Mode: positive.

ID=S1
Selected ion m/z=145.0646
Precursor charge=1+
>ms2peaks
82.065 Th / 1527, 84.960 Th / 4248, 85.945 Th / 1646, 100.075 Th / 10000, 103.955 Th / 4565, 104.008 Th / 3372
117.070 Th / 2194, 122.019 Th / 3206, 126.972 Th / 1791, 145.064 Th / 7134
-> Composition C10H9O+; not identified further. Another ion of the same compound would help confirm this. Some main peaks are unassigned, so the spectrum may be mixed. RT = 263 s

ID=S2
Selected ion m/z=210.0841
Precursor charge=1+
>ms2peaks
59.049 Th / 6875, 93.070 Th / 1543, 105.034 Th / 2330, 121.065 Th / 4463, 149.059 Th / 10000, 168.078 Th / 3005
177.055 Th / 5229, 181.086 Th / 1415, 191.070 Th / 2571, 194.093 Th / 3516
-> Best ion formula, uncertain: C11H13O4+. The selected precursor is its M+1 isotope peak. Confidence 0.77. RT = 264 s

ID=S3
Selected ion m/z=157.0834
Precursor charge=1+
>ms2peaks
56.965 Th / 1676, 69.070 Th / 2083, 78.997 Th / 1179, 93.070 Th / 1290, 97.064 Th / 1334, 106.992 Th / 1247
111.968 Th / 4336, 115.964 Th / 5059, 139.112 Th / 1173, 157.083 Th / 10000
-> Composition C6H14NaO3+; not identified further. Another ion of the same compound would help confirm this. Some main peaks are unassigned, so the spectrum may be mixed. RT = 264 s

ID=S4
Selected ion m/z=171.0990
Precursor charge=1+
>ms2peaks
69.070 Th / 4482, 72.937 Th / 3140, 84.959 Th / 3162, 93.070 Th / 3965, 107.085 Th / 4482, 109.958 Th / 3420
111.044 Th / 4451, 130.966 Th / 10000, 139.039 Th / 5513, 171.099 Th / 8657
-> Composition C7H16NaO3+; not identified further. Another ion of the same compound would help confirm this. Some main peaks are unassigned, so the spectrum may be mixed. RT = 265 s

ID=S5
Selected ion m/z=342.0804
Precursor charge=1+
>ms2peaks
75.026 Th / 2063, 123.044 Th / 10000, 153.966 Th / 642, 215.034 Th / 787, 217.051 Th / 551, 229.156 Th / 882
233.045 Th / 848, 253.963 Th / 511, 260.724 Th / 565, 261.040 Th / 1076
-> Best ion formula, uncertain: C14H16NO9+. Confidence 0.58. RT = 265 s.
Peak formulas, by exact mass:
261.040 C13H9O6+ (CH7NO3 lost)
233.045 C12H9O5+ (C2H7NO4 lost)
215.034 C12H7O4+ (C2H9NO5 lost)
123.044 C7H7O2+

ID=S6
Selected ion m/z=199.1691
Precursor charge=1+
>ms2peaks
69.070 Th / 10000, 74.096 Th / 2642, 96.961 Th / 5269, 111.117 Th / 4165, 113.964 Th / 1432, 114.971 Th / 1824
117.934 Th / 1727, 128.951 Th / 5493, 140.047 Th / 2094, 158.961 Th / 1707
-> C12H23O2+; most likely C12H22O2 as [M+H]+. No structure assigned. Some main peaks are unassigned, so the spectrum may be mixed. RT = 265 s

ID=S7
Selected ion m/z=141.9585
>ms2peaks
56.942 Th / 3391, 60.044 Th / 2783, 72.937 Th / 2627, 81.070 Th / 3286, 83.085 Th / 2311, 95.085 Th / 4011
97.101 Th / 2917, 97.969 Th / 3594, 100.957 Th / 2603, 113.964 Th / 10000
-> Likely iron adduct ion: FeC3H4NO2+. Confidence 0.97. RT = 265 s

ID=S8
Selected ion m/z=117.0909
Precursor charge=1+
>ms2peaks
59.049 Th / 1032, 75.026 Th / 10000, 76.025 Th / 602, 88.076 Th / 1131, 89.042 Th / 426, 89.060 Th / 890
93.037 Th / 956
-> Composition C6H13O2+; not identified further. This scan alone may not settle the call. Some main peaks are unassigned, so the spectrum may be mixed. RT = 266 s

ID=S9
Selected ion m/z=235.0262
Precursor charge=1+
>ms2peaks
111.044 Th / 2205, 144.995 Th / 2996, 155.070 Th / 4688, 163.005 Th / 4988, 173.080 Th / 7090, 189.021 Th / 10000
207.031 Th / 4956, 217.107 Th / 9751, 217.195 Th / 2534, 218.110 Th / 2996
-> Mass differences fit CO to 207.031, CH2O2 to 189.021, SO3 to 155.070. By mass alone: 111.044 C6H7O2+. No formula scored well. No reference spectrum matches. RT = 266 s

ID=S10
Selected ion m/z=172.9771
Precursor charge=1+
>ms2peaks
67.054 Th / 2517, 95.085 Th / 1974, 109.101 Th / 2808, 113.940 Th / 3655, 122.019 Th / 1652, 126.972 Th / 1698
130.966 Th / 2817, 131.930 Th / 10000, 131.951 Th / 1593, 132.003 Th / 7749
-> Likely iron adduct ion: FeC4H7NO3+. Confidence 0.96. RT = 266 s

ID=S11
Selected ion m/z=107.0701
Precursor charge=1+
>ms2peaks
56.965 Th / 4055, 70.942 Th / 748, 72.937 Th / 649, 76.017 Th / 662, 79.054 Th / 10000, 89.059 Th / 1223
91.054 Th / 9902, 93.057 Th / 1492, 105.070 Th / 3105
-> Composition C4H11O3+; not identified further. Some main peaks are unassigned, so the spectrum may be mixed. RT = 267 s

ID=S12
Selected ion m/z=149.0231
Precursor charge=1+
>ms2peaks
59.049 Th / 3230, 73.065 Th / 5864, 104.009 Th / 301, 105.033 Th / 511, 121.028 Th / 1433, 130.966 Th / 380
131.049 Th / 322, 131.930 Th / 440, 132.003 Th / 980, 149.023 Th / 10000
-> Best ion formula, uncertain: C8H5O3+. May be an in-source fragment. RT = 269 s

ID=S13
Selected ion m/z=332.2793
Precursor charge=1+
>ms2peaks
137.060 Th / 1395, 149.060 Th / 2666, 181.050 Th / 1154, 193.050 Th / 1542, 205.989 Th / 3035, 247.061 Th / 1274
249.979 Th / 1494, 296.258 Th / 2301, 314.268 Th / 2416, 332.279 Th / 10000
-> Composition C18H38NO4+; not identified further. This scan alone may not settle the call. RT = 270 s

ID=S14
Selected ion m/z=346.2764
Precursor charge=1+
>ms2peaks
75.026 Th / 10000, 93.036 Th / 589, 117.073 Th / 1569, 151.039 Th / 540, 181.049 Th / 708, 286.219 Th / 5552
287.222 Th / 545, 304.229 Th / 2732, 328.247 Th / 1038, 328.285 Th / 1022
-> Mass differences fit C3H6 to 304.229. Tentative formulas, best first: C19H40NO2S+, score 0.11. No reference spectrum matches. RT = 270 s

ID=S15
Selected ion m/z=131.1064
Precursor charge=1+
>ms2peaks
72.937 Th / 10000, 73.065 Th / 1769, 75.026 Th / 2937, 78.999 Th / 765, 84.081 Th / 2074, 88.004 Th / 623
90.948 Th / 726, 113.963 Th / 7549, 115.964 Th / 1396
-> By mass alone: 84.081 C5H10N+, 73.065 C4H9O+. No formula scored well. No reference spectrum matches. RT = 271 s

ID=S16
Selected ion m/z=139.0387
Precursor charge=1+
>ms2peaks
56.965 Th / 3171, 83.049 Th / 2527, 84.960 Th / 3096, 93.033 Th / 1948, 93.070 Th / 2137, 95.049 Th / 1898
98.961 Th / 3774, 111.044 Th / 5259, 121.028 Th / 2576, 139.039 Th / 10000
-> Composition C7H7O3+; not identified further. RT = 271 s

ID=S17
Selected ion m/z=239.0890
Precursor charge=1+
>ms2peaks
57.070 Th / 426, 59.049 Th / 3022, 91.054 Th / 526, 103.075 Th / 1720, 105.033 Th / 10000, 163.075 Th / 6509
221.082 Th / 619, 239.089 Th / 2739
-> [M+Na]+ of C10H16O5; best candidate, uncertain: Lactone G (AA-DEG), O=C1CCCCC(=O)OCCOCCO1. Another ion of the same compound would help confirm this. Confidence 0.58. RT = 272 s.
Peak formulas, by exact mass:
239.089 C10H16NaO5+ precursor
163.075 C10H11O2+ (H5NaO3 lost)
105.033 C7H5O+ (C3H11NaO4 lost)
103.075 C5H11O2+ (C5H5NaO3 lost)
91.054 C7H7+ (C3H9NaO5 lost)
59.049 C3H7O+ (C7H9NaO4 lost)
57.070 C4H9+ (C6H7NaO5 lost)

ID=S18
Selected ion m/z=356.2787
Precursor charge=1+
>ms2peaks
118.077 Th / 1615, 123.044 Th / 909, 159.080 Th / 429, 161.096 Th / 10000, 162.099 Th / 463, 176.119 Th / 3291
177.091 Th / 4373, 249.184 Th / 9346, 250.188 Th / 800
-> [M+NH4]+ of C20H34O4; best candidate, uncertain: 1,4-bis(2-tert-butylperoxypropan-2-yl)benzene, CC(C)(C)OOC(C)(C)c1ccc(C(C)(C)OOC(C)(C)C)cc1. Confidence 0.57. RT = 272 s.
Peak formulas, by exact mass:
177.091 C11H13O2+ (C9H25NO2 lost)
176.119 C12H16O+•
161.096 C11H13O+ (C9H25NO3 lost)
159.080 C11H11O+ (C9H27NO3 lost)
123.044 C7H7O2+
118.077 C9H10+•
Candidates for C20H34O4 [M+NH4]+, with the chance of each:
57% 1,4-bis(2-tert-butylperoxypropan-2-yl)benzene, CC(C)(C)OOC(C)(C)c1ccc(C(C)(C)OOC(C)(C)C)cc1
43% other

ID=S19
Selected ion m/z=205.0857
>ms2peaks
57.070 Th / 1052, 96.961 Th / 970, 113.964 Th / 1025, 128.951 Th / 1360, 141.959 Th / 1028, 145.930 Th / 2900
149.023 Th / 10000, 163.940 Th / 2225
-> [M+H-H2O]+ of C12H14O4; best candidate, uncertain: Monobutyl phthalate, CCCCOC(=O)c1ccccc1C(=O)O. Class: Benzene and substituted derivatives. Confidence 0.60. RT = 273 s.
Peak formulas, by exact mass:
149.023 C8H5O3+ (C4H8 lost)
57.070 C4H9+ (C8H4O3 lost)
Candidates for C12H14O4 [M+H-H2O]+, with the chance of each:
60% Monobutyl phthalate, CCCCOC(=O)c1ccccc1C(=O)O
40% other

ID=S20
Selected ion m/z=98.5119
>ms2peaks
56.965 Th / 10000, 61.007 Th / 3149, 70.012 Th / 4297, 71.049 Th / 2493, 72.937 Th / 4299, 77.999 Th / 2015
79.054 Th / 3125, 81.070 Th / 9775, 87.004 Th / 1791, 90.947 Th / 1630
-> No formula scored well. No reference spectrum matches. RT = 274 s

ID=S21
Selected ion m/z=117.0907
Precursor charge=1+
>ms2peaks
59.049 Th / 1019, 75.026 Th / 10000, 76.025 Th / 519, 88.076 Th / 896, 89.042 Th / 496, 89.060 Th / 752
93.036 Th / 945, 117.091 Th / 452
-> Composition C6H13O2+; not identified further. This scan alone may not settle the call. Some main peaks are unassigned, so the spectrum may be mixed. RT = 276 s

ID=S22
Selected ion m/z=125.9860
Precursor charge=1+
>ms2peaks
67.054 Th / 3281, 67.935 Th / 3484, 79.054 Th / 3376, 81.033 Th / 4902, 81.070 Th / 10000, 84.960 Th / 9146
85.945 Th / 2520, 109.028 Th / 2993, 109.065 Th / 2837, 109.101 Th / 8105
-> No formula scored well. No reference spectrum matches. RT = 276 s

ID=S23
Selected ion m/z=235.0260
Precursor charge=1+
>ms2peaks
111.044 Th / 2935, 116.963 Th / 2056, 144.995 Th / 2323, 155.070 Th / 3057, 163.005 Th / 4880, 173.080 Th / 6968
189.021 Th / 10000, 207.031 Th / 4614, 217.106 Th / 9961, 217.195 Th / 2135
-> Mass differences fit CO to 207.031, CH2O2 to 189.021, SO3 to 155.070. By mass alone: 155.070 C8H11O3+, 111.044 C6H7O2+. No formula scored well. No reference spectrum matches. RT = 277 s

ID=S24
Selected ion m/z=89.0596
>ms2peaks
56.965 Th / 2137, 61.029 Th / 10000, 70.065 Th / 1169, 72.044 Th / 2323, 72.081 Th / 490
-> Mass differences fit C2H4 to 61.029. By mass alone: 61.029 C2H5O2+. No formula scored well. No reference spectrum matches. RT = 278 s

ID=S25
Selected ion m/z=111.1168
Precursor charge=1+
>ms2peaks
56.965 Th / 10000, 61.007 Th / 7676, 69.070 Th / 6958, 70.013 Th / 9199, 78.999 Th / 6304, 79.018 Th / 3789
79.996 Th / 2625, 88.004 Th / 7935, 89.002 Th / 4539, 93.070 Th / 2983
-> Best ion formula, uncertain: C8H15+. May be an in-source fragment. Some main peaks are unassigned, so the spectrum may be mixed. RT = 279 s

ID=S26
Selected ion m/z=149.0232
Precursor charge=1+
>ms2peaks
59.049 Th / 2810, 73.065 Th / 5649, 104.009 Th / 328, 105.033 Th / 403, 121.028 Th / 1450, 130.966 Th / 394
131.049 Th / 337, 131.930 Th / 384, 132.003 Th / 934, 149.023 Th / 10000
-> Best ion formula, uncertain: C8H5O3+. May be an in-source fragment. RT = 280 s

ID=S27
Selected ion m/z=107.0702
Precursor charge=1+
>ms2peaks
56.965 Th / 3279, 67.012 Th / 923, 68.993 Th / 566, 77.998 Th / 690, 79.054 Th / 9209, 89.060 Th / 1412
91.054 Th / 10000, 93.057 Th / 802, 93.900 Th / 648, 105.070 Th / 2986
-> Composition C4H11O3+; not identified further. Some main peaks are unassigned, so the spectrum may be mixed. RT = 280 s

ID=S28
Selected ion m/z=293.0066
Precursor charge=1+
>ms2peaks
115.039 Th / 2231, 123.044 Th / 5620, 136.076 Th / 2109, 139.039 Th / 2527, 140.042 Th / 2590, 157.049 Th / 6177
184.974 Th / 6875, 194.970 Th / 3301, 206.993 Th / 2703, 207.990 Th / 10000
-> By mass alone: 139.039 C7H7O3+, 123.044 C7H7O2+, 115.039 C5H7O3+. No formula scored well. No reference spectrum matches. RT = 280 s

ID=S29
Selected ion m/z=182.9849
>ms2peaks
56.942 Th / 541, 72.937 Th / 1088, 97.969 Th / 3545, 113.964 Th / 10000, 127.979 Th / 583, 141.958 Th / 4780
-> Reads as inorganic or metal-containing ion. Confidence 0.80. RT = 281 s

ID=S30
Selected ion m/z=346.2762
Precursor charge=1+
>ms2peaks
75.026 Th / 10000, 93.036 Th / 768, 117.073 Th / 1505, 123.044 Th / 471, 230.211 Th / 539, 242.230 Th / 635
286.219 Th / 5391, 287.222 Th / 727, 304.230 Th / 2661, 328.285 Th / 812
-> Mass differences fit C3H6 to 304.230. Tentative formulas, best first: C19H40NO2S+, score 0.13. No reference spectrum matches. RT = 281 s

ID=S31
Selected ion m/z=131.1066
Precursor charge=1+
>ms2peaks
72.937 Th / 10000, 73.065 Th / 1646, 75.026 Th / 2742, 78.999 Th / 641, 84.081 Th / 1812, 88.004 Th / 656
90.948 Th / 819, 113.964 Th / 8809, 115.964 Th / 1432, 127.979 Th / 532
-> By mass alone: 84.081 C5H10N+, 73.065 C4H9O+. No formula scored well. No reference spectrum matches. RT = 282 s

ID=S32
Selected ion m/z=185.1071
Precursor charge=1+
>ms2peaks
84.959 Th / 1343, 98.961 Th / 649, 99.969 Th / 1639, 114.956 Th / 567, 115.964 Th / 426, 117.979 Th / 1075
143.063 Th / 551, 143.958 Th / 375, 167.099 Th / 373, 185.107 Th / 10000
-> Best ion formula, uncertain: C12H13N2+. The call may need more than this one scan. RT = 283 s

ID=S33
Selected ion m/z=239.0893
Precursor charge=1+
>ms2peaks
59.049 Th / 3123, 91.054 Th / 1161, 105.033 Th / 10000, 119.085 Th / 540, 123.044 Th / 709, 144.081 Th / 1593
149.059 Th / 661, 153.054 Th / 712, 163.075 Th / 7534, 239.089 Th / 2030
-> [M+Na]+ of C10H16O5; best candidate, uncertain: Lactone G (AA-DEG), O=C1CCCCC(=O)OCCOCCO1. Another ion of the same compound would help confirm this. Confidence 0.55. RT = 284 s.
Peak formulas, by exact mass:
239.089 C10H16NaO5+ precursor
163.075 C10H11O2+ (H5NaO3 lost)
153.054 C8H9O3+ (C2H7NaO2 lost)
149.059 C9H9O2+ (CH7NaO3 lost)
123.044 C7H7O2+ (C3H9NaO3 lost)
119.085 C9H11+ (CH5NaO5 lost)
105.033 C7H5O+ (C3H11NaO4 lost)
91.054 C7H7+ (C3H9NaO5 lost)
59.049 C3H7O+ (C7H9NaO4 lost)

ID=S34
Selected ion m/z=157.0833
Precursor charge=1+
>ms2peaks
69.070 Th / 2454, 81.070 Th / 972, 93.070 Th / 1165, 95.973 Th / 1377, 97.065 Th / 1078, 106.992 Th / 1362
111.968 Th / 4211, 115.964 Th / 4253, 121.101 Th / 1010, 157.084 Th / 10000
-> Best ion formula, uncertain: C6H14NaO3+. This scan alone may not settle the call. RT = 286 s

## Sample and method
The study covers: Aspergillaceae sp., Meruliaceae sp.
Acquired on: Q Exactive Plus
Study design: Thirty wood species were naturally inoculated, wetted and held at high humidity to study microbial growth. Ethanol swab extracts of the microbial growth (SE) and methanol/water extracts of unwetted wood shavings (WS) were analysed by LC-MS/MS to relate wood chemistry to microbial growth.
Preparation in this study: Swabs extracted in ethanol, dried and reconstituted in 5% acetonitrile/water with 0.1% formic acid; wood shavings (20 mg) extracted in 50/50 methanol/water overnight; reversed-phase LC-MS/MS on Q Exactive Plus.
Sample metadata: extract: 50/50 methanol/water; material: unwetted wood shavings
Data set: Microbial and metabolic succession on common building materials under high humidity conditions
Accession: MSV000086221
